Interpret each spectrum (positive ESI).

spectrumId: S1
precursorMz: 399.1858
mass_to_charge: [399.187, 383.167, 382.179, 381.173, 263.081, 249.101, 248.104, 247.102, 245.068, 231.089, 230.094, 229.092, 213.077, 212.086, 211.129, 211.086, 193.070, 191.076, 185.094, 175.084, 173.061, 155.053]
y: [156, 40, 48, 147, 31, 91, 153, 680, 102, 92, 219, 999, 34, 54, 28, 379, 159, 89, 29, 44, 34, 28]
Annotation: Ranked ion formulas (unconfirmed): C17H27N4O7+ (score 0.22, explains 79%). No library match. It comes off at 237 s.

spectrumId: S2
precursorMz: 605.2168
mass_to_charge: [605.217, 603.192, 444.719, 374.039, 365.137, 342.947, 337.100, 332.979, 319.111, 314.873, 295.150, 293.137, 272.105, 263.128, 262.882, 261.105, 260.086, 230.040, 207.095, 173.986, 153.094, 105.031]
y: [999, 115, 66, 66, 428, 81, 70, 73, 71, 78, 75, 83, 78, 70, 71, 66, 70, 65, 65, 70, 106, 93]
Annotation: Tentative composition C28H38NaO13+. A better scan would help confirm this. It comes off at 204 s.

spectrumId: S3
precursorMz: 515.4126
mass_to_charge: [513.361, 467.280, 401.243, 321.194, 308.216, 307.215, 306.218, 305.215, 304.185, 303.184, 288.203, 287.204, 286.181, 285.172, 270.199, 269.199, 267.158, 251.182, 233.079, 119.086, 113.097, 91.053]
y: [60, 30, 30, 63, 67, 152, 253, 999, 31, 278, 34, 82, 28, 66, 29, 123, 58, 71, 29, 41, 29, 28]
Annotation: Tentative composition C30H59O4S+. (p = 0.69). It comes off at 490 s.
Fragment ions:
- m/z 119.086 C9H11+
- m/z 251.182 C16H27S+
- m/z 287.204 C16H31O2S+
- m/z 305.215 C16H33O3S+

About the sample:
Species: Homo sapiens
MS platform: maXis
Study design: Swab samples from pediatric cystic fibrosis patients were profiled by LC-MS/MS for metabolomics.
Method: maXis LC-MS/MS
Clinical group: pediatric cystic fibrosis
Dataset: Pediatric CF samples
Keywords: Cystic fibrosis, pediatric
